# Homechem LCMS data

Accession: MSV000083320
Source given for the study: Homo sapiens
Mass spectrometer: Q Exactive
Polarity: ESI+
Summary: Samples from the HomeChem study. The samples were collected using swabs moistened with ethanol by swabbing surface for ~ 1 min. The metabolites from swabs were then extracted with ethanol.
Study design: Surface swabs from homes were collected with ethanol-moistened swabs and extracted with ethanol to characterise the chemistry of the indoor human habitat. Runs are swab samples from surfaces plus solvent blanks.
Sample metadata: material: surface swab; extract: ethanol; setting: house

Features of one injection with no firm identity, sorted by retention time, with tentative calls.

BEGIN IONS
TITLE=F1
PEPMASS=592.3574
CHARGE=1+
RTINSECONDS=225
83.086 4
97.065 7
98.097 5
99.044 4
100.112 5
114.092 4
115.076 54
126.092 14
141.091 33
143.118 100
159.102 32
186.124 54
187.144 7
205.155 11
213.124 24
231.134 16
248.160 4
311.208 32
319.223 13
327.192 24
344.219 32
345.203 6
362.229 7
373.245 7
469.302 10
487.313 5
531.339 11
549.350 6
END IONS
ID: Tentative composition C26H50N5O10+.

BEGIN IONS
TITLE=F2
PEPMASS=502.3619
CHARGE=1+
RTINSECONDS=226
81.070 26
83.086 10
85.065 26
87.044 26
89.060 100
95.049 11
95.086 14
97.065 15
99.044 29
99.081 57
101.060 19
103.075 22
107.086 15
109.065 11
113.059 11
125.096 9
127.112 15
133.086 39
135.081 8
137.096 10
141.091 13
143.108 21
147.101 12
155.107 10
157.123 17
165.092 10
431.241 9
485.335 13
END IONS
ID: Tentative composition C23H52NO10+. A better scan would help confirm this.

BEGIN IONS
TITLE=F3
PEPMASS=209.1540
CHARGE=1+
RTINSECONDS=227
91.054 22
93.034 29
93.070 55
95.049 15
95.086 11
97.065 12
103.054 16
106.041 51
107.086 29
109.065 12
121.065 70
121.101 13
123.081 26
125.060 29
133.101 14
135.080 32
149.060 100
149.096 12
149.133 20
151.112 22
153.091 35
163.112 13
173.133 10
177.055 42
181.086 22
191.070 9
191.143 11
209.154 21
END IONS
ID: Peaks explained: 153.091 C9H13O2+, 135.080 C9H11O+, 125.060 C7H9O2+, 121.065 C8H9O+, 107.086 C8H11+, 93.070 C7H9+. Ion C13H21O2+, likely [M+H]+ of C13H20O2; structure open.

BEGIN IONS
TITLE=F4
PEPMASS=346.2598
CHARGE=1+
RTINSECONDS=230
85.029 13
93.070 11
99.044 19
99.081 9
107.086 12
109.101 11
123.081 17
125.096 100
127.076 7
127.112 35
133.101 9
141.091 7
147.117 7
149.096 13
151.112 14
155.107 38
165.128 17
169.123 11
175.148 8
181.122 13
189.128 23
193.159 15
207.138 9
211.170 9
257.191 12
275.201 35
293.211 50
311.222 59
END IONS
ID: Fragment formulas: 311.222 C18H31O4+, 293.211 C18H29O3+, 155.107 C9H15O2+, 127.112 C8H15O+. Ion C18H36NO5+, likely [M+NH4]+ of C18H32O5; structure open.

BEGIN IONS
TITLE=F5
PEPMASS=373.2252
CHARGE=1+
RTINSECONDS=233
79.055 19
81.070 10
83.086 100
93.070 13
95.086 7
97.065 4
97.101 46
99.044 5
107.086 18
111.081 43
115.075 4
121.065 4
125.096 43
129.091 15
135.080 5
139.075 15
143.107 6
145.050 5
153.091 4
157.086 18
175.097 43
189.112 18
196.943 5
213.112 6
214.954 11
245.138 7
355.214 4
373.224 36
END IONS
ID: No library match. Tentative formulas, best first: C18H34N2O4P+ 0.17. Fragments with one fitting formula: 157.086 C8H13O3+, 129.091 C7H13O2+, 111.081 C7H11O+, 107.086 C8H11+, 97.101 C7H13+, 93.070 C7H9+, 83.086 C6H11+, 79.055 C6H7+.

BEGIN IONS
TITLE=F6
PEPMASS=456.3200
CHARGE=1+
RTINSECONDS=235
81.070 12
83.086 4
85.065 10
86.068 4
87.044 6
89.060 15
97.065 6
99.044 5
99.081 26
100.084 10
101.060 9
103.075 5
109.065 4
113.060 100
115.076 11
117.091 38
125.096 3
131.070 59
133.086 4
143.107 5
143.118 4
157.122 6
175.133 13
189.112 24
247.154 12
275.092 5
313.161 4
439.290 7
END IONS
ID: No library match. Formula: undetermined. Fragments with one fitting formula: 131.070 C6H11O3+, 117.091 C6H13O2+, 115.076 C6H11O2+, 113.060 C6H9O2+, 99.081 C6H11O+, 89.060 C4H9O2+, 85.065 C5H9O+, 81.070 C6H9+. Commonly read as 89.060 (polyethylene glycol unit), though other structures fit.

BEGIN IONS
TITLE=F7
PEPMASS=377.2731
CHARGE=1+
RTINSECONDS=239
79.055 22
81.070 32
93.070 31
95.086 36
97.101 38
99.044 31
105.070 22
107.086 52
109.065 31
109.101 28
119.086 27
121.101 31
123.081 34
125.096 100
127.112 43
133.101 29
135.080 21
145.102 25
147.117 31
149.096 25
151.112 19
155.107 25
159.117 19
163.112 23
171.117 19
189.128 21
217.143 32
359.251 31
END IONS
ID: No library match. Tentative formulas, best first: C20H41O4S+ 0.70. If right, neutral C20H40O4S, [M+H]+. Assuming C20H41O4S+: fragments: 217.143 C11H21O4+, 127.112 C8H15O+, 123.081 C8H11O+, 107.086 C8H11+, 97.101 C7H13+, 95.086 C7H11+.

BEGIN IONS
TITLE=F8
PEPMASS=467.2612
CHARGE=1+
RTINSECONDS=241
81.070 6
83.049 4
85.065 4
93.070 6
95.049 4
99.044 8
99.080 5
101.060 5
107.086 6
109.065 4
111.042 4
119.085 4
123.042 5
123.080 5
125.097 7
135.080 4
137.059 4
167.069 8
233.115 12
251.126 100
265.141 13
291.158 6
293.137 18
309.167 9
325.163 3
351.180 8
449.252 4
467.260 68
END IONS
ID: Tentative composition C23H40NaO8+. A better scan would help confirm this.

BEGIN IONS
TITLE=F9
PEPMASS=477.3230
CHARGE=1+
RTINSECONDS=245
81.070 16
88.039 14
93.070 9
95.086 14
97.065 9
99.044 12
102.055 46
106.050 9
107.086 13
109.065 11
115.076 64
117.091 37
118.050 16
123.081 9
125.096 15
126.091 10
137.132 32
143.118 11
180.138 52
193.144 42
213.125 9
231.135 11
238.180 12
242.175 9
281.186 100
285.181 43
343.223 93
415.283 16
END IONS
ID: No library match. Formula: undetermined. Fragments with one fitting formula: 137.132 C10H17+, 118.050 C4H8NO3+, 117.091 C6H13O2+, 115.076 C6H11O2+, 102.055 C4H8NO2+, 95.086 C7H11+, 88.039 C3H6NO2+, 81.070 C6H9+.

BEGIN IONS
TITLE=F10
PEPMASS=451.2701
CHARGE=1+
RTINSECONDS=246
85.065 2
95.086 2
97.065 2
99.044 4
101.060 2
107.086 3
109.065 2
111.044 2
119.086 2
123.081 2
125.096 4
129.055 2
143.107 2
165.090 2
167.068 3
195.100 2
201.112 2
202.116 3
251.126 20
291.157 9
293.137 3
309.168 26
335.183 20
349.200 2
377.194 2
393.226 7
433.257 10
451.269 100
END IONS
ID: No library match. Formula: undetermined. Fragments with one fitting formula: 143.107 C8H15O2+, 129.055 C6H9O3+, 111.044 C6H7O2+, 109.065 C7H9O+, 107.086 C8H11+, 101.060 C5H9O2+, 99.044 C5H7O2+, 85.065 C5H9O+.

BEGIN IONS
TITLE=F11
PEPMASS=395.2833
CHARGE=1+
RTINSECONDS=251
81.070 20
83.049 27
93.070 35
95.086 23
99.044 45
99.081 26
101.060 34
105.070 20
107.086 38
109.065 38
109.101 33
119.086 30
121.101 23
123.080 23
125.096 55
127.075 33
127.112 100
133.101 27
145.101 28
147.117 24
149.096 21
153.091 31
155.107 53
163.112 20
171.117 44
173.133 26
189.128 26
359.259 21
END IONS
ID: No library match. Tentative formulas, best first: C20H43O5S+ 0.61. If right, neutral C20H42O5S, [M+H]+. Assuming C20H43O5S+: fragment formulas: 155.107 C9H15O2+, 127.112 C8H15O+, 99.044 C5H7O2+.

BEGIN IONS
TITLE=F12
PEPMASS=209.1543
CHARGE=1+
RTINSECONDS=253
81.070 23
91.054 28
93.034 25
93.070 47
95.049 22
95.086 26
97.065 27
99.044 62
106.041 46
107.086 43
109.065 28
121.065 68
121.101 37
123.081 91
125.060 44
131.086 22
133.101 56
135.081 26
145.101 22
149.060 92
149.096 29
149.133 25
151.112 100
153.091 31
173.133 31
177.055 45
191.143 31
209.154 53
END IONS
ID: Peaks explained: 151.112 C10H15O+, 123.081 C8H11O+. Ion C13H21O2+, likely [M+H]+ of C13H20O2; structure open.

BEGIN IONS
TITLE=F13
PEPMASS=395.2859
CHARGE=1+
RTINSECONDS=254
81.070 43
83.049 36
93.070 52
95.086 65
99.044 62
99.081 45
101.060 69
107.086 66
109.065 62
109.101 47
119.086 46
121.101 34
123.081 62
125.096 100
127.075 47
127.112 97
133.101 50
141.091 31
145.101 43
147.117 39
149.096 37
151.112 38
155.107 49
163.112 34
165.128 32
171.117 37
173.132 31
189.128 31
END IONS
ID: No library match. Formula: undetermined. Fragments with one fitting formula: 127.112 C8H15O+, 123.081 C8H11O+, 109.065 C7H9O+, 107.086 C8H11+, 101.060 C5H9O2+, 99.044 C5H7O2+, 95.086 C7H11+, 93.070 C7H9+.

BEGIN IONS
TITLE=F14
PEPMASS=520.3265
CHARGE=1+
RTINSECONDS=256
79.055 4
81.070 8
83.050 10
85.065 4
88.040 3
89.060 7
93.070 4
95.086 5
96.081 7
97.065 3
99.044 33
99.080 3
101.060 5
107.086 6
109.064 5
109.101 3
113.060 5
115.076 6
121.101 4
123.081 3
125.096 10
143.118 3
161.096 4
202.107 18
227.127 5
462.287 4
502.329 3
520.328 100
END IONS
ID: Fragments: 202.107 C9H16NO4+, 99.044 C5H7O2+, 83.050 C5H7O+, 81.070 C6H9+. Tentative composition C29H46NO7+.

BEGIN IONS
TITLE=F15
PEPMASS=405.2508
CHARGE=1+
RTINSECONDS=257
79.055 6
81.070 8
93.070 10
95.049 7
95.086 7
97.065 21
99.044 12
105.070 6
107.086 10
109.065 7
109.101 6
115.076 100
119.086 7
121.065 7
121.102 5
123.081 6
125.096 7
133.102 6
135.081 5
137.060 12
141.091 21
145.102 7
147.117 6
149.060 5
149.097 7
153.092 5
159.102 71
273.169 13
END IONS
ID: Tentative composition C20H37O8+. A better scan would help confirm this.

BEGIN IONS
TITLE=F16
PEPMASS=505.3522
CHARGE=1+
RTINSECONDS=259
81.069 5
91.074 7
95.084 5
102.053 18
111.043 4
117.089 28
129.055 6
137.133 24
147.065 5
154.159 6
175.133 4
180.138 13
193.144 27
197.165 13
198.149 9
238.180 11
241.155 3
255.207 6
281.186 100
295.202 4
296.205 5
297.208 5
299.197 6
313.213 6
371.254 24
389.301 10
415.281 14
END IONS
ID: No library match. Formula: undetermined. Fragments with one fitting formula: 154.159 C10H20N+, 147.065 C6H11O4+, 137.133 C10H17+, 129.055 C6H9O3+.

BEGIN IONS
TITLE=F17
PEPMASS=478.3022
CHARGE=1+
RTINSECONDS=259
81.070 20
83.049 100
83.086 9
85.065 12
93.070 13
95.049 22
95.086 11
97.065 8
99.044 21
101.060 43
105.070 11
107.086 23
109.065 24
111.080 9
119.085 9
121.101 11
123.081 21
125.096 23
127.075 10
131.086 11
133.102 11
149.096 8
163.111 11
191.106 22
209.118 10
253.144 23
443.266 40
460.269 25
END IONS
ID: Assigned ions: 101.060 C5H9O2+, 83.049 C5H7O+. Tentative composition C23H44NO9+.

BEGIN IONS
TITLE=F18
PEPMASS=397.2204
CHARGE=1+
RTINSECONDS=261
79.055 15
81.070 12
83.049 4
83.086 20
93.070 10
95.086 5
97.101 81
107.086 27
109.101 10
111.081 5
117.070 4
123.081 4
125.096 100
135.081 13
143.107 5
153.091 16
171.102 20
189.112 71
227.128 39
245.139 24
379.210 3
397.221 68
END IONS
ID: Tentative composition C19H34NaO7+. Another ion of the same compound would help confirm this.

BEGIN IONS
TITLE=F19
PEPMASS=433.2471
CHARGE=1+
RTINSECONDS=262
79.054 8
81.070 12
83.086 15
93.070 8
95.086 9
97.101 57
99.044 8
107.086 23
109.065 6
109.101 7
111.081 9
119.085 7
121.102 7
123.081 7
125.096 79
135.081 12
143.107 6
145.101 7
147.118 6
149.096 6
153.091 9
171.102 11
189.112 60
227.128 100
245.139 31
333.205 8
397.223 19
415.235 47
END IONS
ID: Probably not a sample metabolite as such: magnesium adduct ion, MgC18H39N3O5S+.
